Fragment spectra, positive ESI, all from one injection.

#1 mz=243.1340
198.131=289
197.128=626 C10H17N2O2+ loss of CH2O2
169.136=246 C9H17N2O+ loss of C2H2O3
141.103=339 C7H13N2O+
132.101=172 C6H14NO2+
129.064=189
110.071=213
86.097=666 C5H12N+
84.082=172 C5H10N+
84.045=999 C4H6NO+
What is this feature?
Ion C11H19N2O4+, likely [M+H]+ of C11H18N2O4; structure open. Class: Carboxylic acids and derivatives. Confidence 0.85. Retention time: 2.4 min.
Candidates for C11H18N2O4 [M+H]+, with the chance of each: Pyroglutamylleucine, CC(C)CC(NC(=O)C1CCC(=O)N1)C(=O)O, p=20% | 2-[(5-oxopyrrolidine-2-carbonyl)amino]hexanoic acid, CCCCC(NC(=O)C1CCC(=O)N1)C(=O)O, p=4% | other, p=76%

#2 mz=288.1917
175.107=236 C7H15N2O3+
157.096=98 C7H13N2O2+
143.118=194 C7H15N2O+
129.102=782 C6H13N2O+
118.086=500 C5H12NO2+
112.074=64 C6H10NO+
110.070=135 C5H8N3+
95.060=64 C5H7N2+
86.097=999 C5H12N+
84.080=145 C5H10N+
Annotation?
Ion C13H26N3O4+, likely [M+H]+ of C13H25N3O4; structure open. Class: Polypeptides. Confidence 0.90. Retention time: 2.1 min.
Candidates for C13H25N3O4 [M+H]+, with the chance of each: Ile-Gly-Val, CCC(C)C(N)C(=O)NCC(=O)NC(C(=O)O)C(C)C, p=13% | Leu-Gly-Val, CC(C)CC(N)C(=O)NCC(=O)NC(C(=O)O)C(C)C, p=11% | other, p=76%

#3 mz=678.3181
678.316=375 C29H44N9O10+ precursor
435.197=447
417.185=250
407.204=275
322.114=699
304.102=305
245.132=130
244.128=999
235.082=226
147.077=121 C5H11N2O3+
Best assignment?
Ion formula probably C29H44N9O10+. Confidence 0.61. Retention time: 2.0 min.

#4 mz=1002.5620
1002.560=291 C52H76N9O11+ precursor
790.408=170
628.349=138
627.348=396
384.231=200
383.228=999
286.175=102
245.128=101
229.155=262
213.160=100 C11H21N2O2+
What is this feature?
Ion C52H76N9O11+, likely [M+H]+ of C52H75N9O11; structure open. Confidence 0.88. Retention time: 4.3 min.

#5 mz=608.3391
362.183=208
326.208=544
320.160=640
265.130=222
237.129=244
229.155=322 C11H21N2O3+
213.124=315 C10H17N2O3+
211.144=825 C11H19N2O2+
183.149=999 C10H19N2O+
116.071=296 C5H10NO2+
Identity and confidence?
Ion C28H46N7O8+, likely [M+H]+ of C28H45N7O8; structure open. Confidence 0.83. Retention time: 3.6 min.

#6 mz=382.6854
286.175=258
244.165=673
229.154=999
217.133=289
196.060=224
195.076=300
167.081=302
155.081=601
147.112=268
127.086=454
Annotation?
Not annotated. Retention time: 2.1 min.

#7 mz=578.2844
514.286=207
376.188=303
350.137=206
332.128=201 C13H22N3O5S+
312.192=207
268.128=159
267.132=169
229.154=999 C11H21N2O3+
203.102=186 C8H15N2O4+
185.091=197 C8H13N2O3+
Which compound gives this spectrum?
Ion C24H44N5O9S+, likely [M+H]+ of C24H43N5O9S; structure open. Confidence 0.84. Retention time: 1.9 min.

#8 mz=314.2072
201.124=511 C9H17N2O3+
197.130=306 C10H17N2O2+
186.122=655 C8H16N3O2+
169.096=273 C8H13N2O2+
155.118=999 C8H15N2O+
155.082=323 C7H11N2O2+
141.102=380 C7H13N2O+
127.087=471 C6H11N2O+
112.112=354 C7H14N+
86.097=247 C5H12N+
Annotation?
Composition C15H28N3O4+; not identified further. A better scan would help confirm this. Confidence 0.97. Retention time: 2.9 min.

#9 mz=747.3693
469.245=148
420.222=128
376.185=209
307.138=149
261.123=480 C14H17N2O3+
234.131=185
233.128=999 C13H17N2O2+
229.155=269 C11H21N2O3+
211.144=170 C11H19N2O2+
183.150=156 C10H19N2O+
Annotation?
Ion C39H51N6O9+, likely [M+H]+ of C39H50N6O9; structure open. Class: Polypeptides. A better scan would help confirm this. Confidence 0.89. Retention time: 4.3 min.

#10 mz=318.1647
301.171=240
300.170=999
244.165=298 C11H22N3O3+ loss of C2H2O3
227.117=515
173.128=391 C8H17N2O2+
153.102=224 C8H13N2O+
130.065=233 C9H8N+
129.102=236 C6H13N2O+
120.081=241 C8H10N+
84.081=256 C5H10N+
Which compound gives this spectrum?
Ion formula probably C13H24N3O6+. A better scan would help confirm this. Confidence 0.71. Retention time: 2.2 min.

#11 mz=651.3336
441.251=57
440.250=208
309.145=113
264.133=59
230.158=101
229.155=999 C11H21N2O3+
212.103=442 C9H14N3O3+
195.076=64 C9H11N2O3+
184.107=102
167.082=100 C8H11N2O2+
What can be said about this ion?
Ion C30H47N6O10+, likely [M+H]+ of C30H46N6O10; structure open. A better scan would help confirm this. Confidence 0.88. Retention time: 4.0 min.

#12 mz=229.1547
181.096=887 C9H13N2O2+ loss of C2H8O
158.096=229 C11H12N+ loss of H9NO3
154.067=113
153.104=366 C8H13N2O+ loss of C3H8O2
143.073=121
130.065=129 C9H8N+ loss of C2H13NO3
129.103=195 C6H13N2O+
125.071=999 C6H9N2O+
84.081=175 C5H10N+
84.045=114 C4H6NO+
What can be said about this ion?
Ion formula probably C11H21N2O3+. Confidence 0.78. Retention time: 2.2 min.

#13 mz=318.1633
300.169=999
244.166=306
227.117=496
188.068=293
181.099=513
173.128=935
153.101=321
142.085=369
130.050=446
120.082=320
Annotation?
Unknown. Retention time: 2.0 min.

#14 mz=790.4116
790.411=931 C41H56N7O9+ precursor
530.296=164
384.230=264
383.228=999
286.176=286
261.123=260 C14H17N2O3+
245.128=161 C14H17N2O2+
233.128=171 C13H17N2O2+
229.155=707 C11H21N2O3+
155.081=149 C7H11N2O2+
Annotation?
Likely CCC(C)C(NC(=O)C1CCCN1C(=O)CNC(=O)C1CCCN1C(=O)C(Cc1ccccc1)NC(=O)C1CCCN1C(=O)C(N)Cc1ccc(O)cc1)C(=O)O or a close isomer (C41H55N7O9, [M+H]+). Confidence 0.71. Retention time: 3.9 min.
Candidates for C41H55N7O9 [M+H]+, with the chance of each: CCC(C)C(NC(=O)C1CCCN1C(=O)CNC(=O)C1CCCN1C(=O)C(Cc1ccccc1)NC(=O)C1CCCN1C(=O)C(N)Cc1ccc(O)cc1)C(=O)O, p=71% | other, p=29%

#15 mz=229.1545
182.102=152
181.098=707 C9H13N2O2+ loss of C2H8O
158.096=418 C11H12N+ loss of H9NO3
153.103=387 C8H13N2O+ loss of C3H8O2
146.059=123
143.073=236
129.103=137 C6H13N2O+
125.070=999 C6H9N2O+
86.096=170 C5H12N+
84.082=150 C5H10N+
What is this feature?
Ion formula probably C11H21N2O3+. A better scan would help confirm this. Confidence 0.76. Retention time: 2.1 min.

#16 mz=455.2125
215.138=999 C10H19N2O3+
203.102=184 C8H15N2O4+
197.128=131 C10H17N2O2+
183.149=231 C10H19N2O+
183.113=198 C9H15N2O2+
181.096=203 C9H13N2O2+
169.132=137 C9H17N2O+
153.138=220 C9H17N2+
129.102=244 C6H13N2O+
84.080=167 C5H10N+
Identity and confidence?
Ion C20H31N4O8+, likely [M+H]+ of C20H30N4O8; structure open. Confidence 0.87. Retention time: 2.1 min.
Candidates for C20H30N4O8 [M+H]+, with the chance of each: CC(C)C(NC(=O)C1CCCN1C(=O)C(CCC(=O)O)NC(=O)C1CCC(=O)N1)C(=O)O (in silico), p=16% | other, p=84%

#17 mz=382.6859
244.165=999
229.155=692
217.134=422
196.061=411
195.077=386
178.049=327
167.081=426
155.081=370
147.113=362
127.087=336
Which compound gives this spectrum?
Unassigned. Retention time: 2.3 min.

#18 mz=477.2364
249.090=140
230.157=110
229.154=999 C11H21N2O3+
217.096=227 C12H13N2O2+
214.052=332
168.065=143 C8H10NO3+
157.097=237 C7H13N2O2+
151.062=434
150.055=277 C8H8NO2+
144.081=294 C10H10N+
Which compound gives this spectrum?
Ion C20H37N4O7S+, likely [M+H]+ of C20H36N4O7S; structure open. Class: Polypeptides. A better scan would help confirm this. Confidence 0.86. Retention time: 1.9 min.
Candidates for C20H36N4O7S [M+H]+, with the chance of each: CCC(C)C(NC(=O)C1CCCN1C(=O)C(CCS(C)=O)NC(=O)C(N)C(C)O)C(=O)O (in silico), p=7% | CC(C)CC(NC(=O)C1CCCN1C(=O)C(CCS(C)=O)NC(=O)C(N)C(C)O)C(=O)O (in silico), p=3% | other, p=90%

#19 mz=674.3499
505.247=45
504.245=131
331.161=38
268.166=42 C13H22N3O3+
261.123=65 C14H17N2O3+
245.132=85
244.130=999
233.129=118 C13H17N2O2+
227.102=39
147.077=92 C5H11N2O3+
Best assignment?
Tentatively CC(N)C(=O)NC(C(=O)N1CCCC1C(=O)NC(Cc1ccc(O)cc1)C(=O)N1CCCC1C(=O)NC(CCC(N)=O)C(=O)O)C(C)C or a related isomer (C32H47N7O9, [M+H]+). Confidence 0.50. Retention time: 2.7 min.
Candidates for C32H47N7O9 [M+H]+, with the chance of each: CC(N)C(=O)NC(C(=O)N1CCCC1C(=O)NC(Cc1ccc(O)cc1)C(=O)N1CCCC1C(=O)NC(CCC(N)=O)C(=O)O)C(C)C, p=50% | other, p=50%

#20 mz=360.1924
360.190=138 C19H26N3O4+ precursor
264.141=132
263.139=999 C14H19N2O3+ loss of C5H7NO
217.134=403 C13H17N2O+
169.076=284 C11H9N2+
166.087=70 C9H12NO2+
129.102=60 C6H13N2O+
120.081=254 C8H10N+
116.071=135 C5H10NO2+
98.061=69 C5H8NO+
Annotation?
Tentatively Pro-Phe-Pro, O=C(NC(Cc1ccccc1)C(=O)N1CCCC1C(=O)O)C1CCCN1 or a related isomer (C19H25N3O4, [M+H]+). Confidence 0.51. Retention time: 2.7 min.
Candidates for C19H25N3O4 [M+H]+, with the chance of each: Pro-Phe-Pro, O=C(NC(Cc1ccccc1)C(=O)N1CCCC1C(=O)O)C1CCCN1, p=37% | Phe-Pro-Pro, NC(Cc1ccccc1)C(=O)N1CCCC1C(=O)N1CCCC1C(=O)O, p=7% | Pro-Pro-Phe, O=C(O)C(Cc1ccccc1)NC(=O)C1CCCN1C(=O)C1CCCN1, p=3% | other, p=53%

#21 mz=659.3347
659.334=999 C27H47N8O11+ precursor
390.161=554
384.221=499
373.134=515
276.117=457
259.093=380
258.107=430
244.127=321
243.108=695
171.113=417 C8H15N2O2+
What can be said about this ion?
Ion C27H47N8O11+, likely [M+H]+ of C27H46N8O11; structure open. Confidence 0.87. Retention time: 2.1 min.
Candidates for C27H46N8O11 [M+H]+, with the chance of each: CCC(C)C(N)C(=O)NCC(=O)NC(C(=O)NC(CC(N)=O)C(=O)NC(CCC(N)=O)C(=O)NC(CCC(=O)O)C(=O)O)C(C)C (in silico), p=16% | other, p=84%

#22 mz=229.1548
181.097=475 C9H13N2O2+ loss of C2H8O
158.093=197
157.090=89
156.084=95
153.102=117 C8H13N2O+ loss of C3H8O2
143.073=99
129.103=99 C6H13N2O+
126.074=106
125.071=999 C6H9N2O+
84.081=131 C5H10N+
Annotation?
Ion formula probably C11H21N2O3+. A better scan would help confirm this. Confidence 0.76. Retention time: 2.1 min.

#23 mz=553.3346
553.334=107 C26H45N6O7+ precursor
343.197=31
310.212=35
245.132=100
244.130=999 C10H18N3O4+
227.103=54
211.144=223 C11H19N2O2+
183.150=119 C10H19N2O+
147.077=150 C5H11N2O3+
Best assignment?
Tentatively CC(C)CC(N)C(=O)N1CCCC1C(=O)NC(C(=O)N1CCCC1C(=O)NC(CCC(N)=O)C(=O)O)C(C)C or a related isomer (C26H44N6O7, [M+H]+). Confidence 0.54. Retention time: 2.8 min.
Candidates for C26H44N6O7 [M+H]+, with the chance of each: CC(C)CC(N)C(=O)N1CCCC1C(=O)NC(C(=O)N1CCCC1C(=O)NC(CCC(N)=O)C(=O)O)C(C)C, p=54% | CCC(C)C(N)C(=O)N1CCCC1C(=O)NC(C(=O)N1CCCC1C(=O)NC(CCC(N)=O)C(=O)O)C(C)C (in silico), p=7% | other, p=39%

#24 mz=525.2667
315.173=141
314.171=717 C14H24N3O5+
245.129=85 C14H17N2O2+
244.129=999 C10H18N3O4+
227.104=131
217.118=677
211.144=118 C11H19N2O2+
183.149=270 C10H19N2O+
147.076=311 C5H11N2O3+
110.071=80 C5H8N3+
Which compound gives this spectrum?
Ion C23H37N6O8+, likely [M+H]+ of C23H36N6O8; structure open. Class: Polypeptides. A better scan would help confirm this. Confidence 0.84. Retention time: 2.8 min.

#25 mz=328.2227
230.157=127
229.154=909 C11H21N2O3+ loss of C5H9NO
216.143=119
215.139=999 C10H19N2O3+
183.149=279 C10H19N2O+
169.133=245 C9H17N2O+
139.124=107 C8H15N2+
129.102=161 C6H13N2O+
116.070=111 C5H10NO2+
86.097=123 C5H12N+
Annotation?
Tentatively CCC(C)C(NC(=O)C1CCCN1C(=O)C(N)C(C)C)C(=O)O or a related isomer (C16H29N3O4, [M+H]+). Confidence 0.52. Retention time: 2.7 min.
Candidates for C16H29N3O4 [M+H]+, with the chance of each: Ile-Pro-Val, CCC(C)C(N)C(=O)N1CCCC1C(=O)NC(C(=O)O)C(C)C, p=28% | Leu-Pro-Val, CC(C)CC(N)C(=O)N1CCCC1C(=O)NC(C(=O)O)C(C)C, p=14% | Diprotin B, CC(C)CC(NC(=O)C1CCCN1C(=O)C(N)C(C)C)C(=O)O, p=8% | CCC(C)C(NC(=O)C1CCCN1C(=O)C(N)C(C)C)C(=O)O, p=6% | other, p=44%

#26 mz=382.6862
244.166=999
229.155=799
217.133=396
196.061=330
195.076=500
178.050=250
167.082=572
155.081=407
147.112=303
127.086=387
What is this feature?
Unknown. Retention time: 2.3 min.

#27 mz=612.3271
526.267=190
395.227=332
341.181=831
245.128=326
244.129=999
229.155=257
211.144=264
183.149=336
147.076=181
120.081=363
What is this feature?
No confident match or formula. Retention time: 4.0 min.

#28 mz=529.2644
380.158=38
284.111=51
283.107=266
256.115=167
255.112=999 C15H15N2O2+
230.158=34
229.154=159 C11H21N2O3+
228.120=140
227.118=757 C14H15N2O+
130.065=77 C9H8N+
Annotation?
Ion formula probably C27H37N4O7+. This ion alone may not settle the call. Confidence 0.70. Retention time: 4.4 min.

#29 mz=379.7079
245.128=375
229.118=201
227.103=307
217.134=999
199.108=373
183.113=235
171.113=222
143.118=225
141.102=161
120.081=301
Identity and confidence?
Unknown. Retention time: 3.7 min.

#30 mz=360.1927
360.192=97 C19H26N3O4+ precursor
264.143=122
263.140=999 C14H19N2O3+ loss of C5H7NO
245.128=58 C14H17N2O2+
218.137=78
217.134=613 C13H17N2O+
169.076=53 C11H9N2+
120.081=513 C8H10N+
116.071=294 C5H10NO2+
98.061=61 C5H8NO+
What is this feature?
Tentatively Pro-Pro-Phe, O=C(O)C(Cc1ccccc1)NC(=O)C1CCCN1C(=O)C1CCCN1 or a related isomer (C19H25N3O4, [M+H]+). Class: Polypeptides. Confidence 0.55. Retention time: 2.8 min.
Candidates for C19H25N3O4 [M+H]+, with the chance of each: Pro-Pro-Phe, O=C(O)C(Cc1ccccc1)NC(=O)C1CCCN1C(=O)C1CCCN1, p=55% | Pro-Phe-Pro, O=C(NC(Cc1ccccc1)C(=O)N1CCCC1C(=O)O)C1CCCN1, p=9% | other, p=36%

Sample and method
Source given for the study: environmental samples
Acquired on: maXis
Preparation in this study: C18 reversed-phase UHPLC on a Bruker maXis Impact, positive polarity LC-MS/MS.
Material: bacterial isolate
Setting: cave
Study: Cave Bacteria Metabolic Profiling
